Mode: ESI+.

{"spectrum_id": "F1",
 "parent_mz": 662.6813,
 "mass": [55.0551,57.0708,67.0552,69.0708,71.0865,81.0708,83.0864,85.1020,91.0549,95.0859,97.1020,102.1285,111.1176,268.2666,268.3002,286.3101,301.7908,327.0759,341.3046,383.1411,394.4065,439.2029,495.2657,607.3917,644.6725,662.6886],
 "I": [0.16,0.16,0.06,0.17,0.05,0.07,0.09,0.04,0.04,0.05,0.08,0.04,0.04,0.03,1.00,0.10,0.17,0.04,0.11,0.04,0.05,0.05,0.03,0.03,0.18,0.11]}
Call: The ion is C44H88NO2+. RT = 8.9 min Energy setting: 40.

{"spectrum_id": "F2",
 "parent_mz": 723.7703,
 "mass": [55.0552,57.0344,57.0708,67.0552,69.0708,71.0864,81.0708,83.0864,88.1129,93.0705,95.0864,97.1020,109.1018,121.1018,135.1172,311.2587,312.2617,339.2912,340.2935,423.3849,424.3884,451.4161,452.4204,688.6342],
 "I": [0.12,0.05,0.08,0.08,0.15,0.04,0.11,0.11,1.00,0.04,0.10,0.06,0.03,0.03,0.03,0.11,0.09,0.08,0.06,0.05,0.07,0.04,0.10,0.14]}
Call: Ranked ion formulas (unconfirmed): C47H99N2O2+ 0.53. If C47H99N2O2+: assigned ions: 97.1020 C7H13+, 95.0864 C7H11+, 88.1129 C5H14N+, 83.0864 C6H11+, 81.0708 C6H9+, 71.0864 C5H11+, 69.0708 C5H9+, 67.0552 C5H7+, 57.0708 C4H9+, 57.0344 C3H5O+, 55.0552 C4H7+. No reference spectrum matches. The spectrum may be mixed. RT = 8.9 min Energy setting: 40.

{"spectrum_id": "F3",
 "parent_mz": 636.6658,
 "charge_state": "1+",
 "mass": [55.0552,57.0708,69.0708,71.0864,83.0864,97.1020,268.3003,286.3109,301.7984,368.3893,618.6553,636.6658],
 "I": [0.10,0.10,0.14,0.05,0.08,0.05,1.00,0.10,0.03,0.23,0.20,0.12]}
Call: The ion is C42H86NO2+. RT = 8.9 min Energy setting: 40.

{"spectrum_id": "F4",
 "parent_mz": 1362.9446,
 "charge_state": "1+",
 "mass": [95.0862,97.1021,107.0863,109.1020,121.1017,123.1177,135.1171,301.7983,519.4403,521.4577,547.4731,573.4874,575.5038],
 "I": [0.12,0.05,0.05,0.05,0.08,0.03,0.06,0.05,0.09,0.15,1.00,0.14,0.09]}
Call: Low-mass fragments fit 121.1017 C9H13+, 95.0862 C7H11+. No confident formula. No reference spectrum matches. RT = 8.9 min Energy setting: 40.

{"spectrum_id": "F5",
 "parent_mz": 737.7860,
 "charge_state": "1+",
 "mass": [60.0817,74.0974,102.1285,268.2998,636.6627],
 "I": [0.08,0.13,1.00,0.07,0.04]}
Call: Ranked ion formulas (unconfirmed): C48H101N2O2+ 0.82. If C48H101N2O2+: fragment formulas: 102.1285 C6H16N+, 74.0974 C4H12N+, 60.0817 C3H10N+. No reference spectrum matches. RT = 8.9 min Energy setting: 40.

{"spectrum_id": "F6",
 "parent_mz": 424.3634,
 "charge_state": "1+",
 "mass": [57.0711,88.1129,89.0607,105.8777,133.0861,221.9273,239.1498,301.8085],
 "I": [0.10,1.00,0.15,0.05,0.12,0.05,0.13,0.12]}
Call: Tentative composition C22H50NO6+. Class: Organooxygen compounds. RT = 8.9 min Energy setting: 40.
Annotated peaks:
- 239.1498 C10H23O6+ (C12H27N lost)
- 57.0711 C4H9+

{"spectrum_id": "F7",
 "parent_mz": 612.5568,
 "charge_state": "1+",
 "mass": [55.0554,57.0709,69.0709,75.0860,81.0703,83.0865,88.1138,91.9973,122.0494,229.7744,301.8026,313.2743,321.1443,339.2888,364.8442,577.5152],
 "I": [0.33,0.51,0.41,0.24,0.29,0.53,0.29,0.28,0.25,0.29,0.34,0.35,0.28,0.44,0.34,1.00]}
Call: The ion is C37H74NO5+. RT = 8.9 min Energy setting: 40.

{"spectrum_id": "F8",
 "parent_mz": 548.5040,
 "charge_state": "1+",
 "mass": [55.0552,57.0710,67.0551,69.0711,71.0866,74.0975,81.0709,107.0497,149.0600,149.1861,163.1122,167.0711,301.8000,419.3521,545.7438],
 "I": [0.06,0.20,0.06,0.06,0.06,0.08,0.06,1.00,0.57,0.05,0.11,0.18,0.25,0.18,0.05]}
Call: Likely Irganox 1076, CCCCCCCCCCCCCCCCCCOC(=O)CCc1cc(C(C)(C)C)c(O)c(C(C)(C)C)c1 or a close isomer (C35H62O3, [M+NH4]+). RT = 8.9 min Energy setting: 40.
Annotated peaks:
- 167.0711 C9H11O3+
- 163.1122 C11H15O+
- 149.0600 C9H9O2+
- 107.0497 C7H7O+
- 81.0709 C6H9+
- 71.0866 C5H11+
- 69.0711 C5H9+
- 67.0551 C5H7+
- 57.0710 C4H9+
- 55.0552 C4H7+
Structure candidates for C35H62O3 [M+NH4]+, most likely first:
- 0.77 Irganox 1076, CCCCCCCCCCCCCCCCCCOC(=O)CCc1cc(C(C)(C)C)c(O)c(C(C)(C)C)c1
- 0.23 none of these

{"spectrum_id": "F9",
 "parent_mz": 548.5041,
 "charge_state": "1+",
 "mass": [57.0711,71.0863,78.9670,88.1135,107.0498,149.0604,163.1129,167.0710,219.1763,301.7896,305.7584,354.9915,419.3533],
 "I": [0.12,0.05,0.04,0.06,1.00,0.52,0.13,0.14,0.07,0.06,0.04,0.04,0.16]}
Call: Likely Irganox 1076, CCCCCCCCCCCCCCCCCCOC(=O)CCc1cc(C(C)(C)C)c(O)c(C(C)(C)C)c1 or a close isomer (C35H62O3, [M+NH4]+). Class: Fatty Acyls. RT = 9.0 min Energy setting: 40.
Annotated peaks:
- 419.3533 C27H47O3+ (C8H19N lost)
- 219.1763 C15H23O+
- 167.0710 C9H11O3+
- 163.1129 C11H15O+
- 149.0604 C9H9O2+
- 107.0498 C7H7O+
- 71.0863 C5H11+
- 57.0711 C4H9+
Structure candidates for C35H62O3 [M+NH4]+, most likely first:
- 0.81 Irganox 1076, CCCCCCCCCCCCCCCCCCOC(=O)CCc1cc(C(C)(C)C)c(O)c(C(C)(C)C)c1
- 0.19 none of these

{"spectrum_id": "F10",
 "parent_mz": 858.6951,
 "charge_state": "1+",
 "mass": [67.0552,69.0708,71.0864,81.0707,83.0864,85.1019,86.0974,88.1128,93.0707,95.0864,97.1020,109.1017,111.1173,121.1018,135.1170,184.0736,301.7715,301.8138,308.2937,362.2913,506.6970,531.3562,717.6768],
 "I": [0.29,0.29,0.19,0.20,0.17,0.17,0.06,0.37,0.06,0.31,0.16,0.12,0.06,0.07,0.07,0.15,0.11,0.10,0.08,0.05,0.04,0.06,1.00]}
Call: The ion is C49H97NO8P+. RT = 8.9 min Energy setting: 40.
Annotated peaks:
- 362.2913 C19H40NO5+
- 184.0736 C5H15NO4P+
- 135.1170 C10H15+
- 121.1018 C9H13+
- 111.1173 C8H15+
- 109.1017 C8H13+
- 97.1020 C7H13+
- 95.0864 C7H11+
- 93.0707 C7H9+
- 88.1128 C5H14N+
- 86.0974 C5H12N+
- 85.1019 C6H13+
- 83.0864 C6H11+
- 81.0707 C6H9+
- 71.0864 C5H11+
- 69.0708 C5H9+
- 67.0552 C5H7+

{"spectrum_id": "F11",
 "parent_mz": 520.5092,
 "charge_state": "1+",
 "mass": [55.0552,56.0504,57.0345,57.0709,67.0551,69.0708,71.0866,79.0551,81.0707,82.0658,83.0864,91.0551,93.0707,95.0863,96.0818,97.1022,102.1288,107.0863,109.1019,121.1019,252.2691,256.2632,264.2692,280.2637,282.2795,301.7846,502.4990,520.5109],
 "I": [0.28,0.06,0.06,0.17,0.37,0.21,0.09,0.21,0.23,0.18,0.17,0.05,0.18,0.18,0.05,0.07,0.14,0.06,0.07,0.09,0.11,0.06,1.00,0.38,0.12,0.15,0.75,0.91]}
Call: The ion is C34H66NO2+. RT = 8.9 min Energy setting: 40.

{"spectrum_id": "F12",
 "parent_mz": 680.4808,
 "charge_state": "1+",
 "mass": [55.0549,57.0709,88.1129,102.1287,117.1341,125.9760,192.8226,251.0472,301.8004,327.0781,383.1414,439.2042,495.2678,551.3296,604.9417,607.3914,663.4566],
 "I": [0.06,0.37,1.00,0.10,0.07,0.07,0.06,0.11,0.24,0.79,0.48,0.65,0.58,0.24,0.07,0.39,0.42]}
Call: Tentative composition C42H67NO4P+. RT = 8.9 min Energy setting: 40.

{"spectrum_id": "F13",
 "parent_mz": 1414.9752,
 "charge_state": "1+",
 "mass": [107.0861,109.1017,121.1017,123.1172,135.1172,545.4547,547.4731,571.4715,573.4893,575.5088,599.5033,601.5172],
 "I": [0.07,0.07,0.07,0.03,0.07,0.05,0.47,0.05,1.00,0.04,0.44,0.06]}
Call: Tentative composition C77H142NO17P2+. Much of the strong signal is not assigned to this ion. RT = 8.9 min Energy setting: 40.

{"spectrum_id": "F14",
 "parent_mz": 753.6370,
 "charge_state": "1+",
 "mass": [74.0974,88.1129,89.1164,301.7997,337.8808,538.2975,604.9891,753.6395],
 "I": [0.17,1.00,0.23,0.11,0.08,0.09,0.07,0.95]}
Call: The ion is C47H86NaO5+. This ion alone may not settle the call. Much of the strong signal is not assigned to this ion. RT = 8.9 min Energy setting: 40.

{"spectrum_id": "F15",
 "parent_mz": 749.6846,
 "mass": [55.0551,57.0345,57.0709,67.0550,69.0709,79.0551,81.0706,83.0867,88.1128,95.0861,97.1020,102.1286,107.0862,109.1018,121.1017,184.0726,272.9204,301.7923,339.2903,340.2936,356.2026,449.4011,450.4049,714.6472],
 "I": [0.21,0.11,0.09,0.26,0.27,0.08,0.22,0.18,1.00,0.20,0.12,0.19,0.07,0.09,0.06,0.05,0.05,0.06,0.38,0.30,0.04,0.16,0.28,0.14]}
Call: The ion is C47H90NO5+. Class: Glycerolipids. The selected precursor is its M+1 isotope peak. RT = 8.9 min Energy setting: 40.

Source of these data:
Sample origin: Homo sapiens; Rickettsia parkeri
Acquired on: Thermo Q Exactive HF hybrid Orbitrap
Study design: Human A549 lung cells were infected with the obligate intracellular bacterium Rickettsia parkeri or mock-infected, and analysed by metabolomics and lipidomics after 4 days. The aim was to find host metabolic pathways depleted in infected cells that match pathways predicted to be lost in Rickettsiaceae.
Time: 4 days
Treatment: Rickettsia parkeri infection
Strain: A549
Material: A549 cells
Data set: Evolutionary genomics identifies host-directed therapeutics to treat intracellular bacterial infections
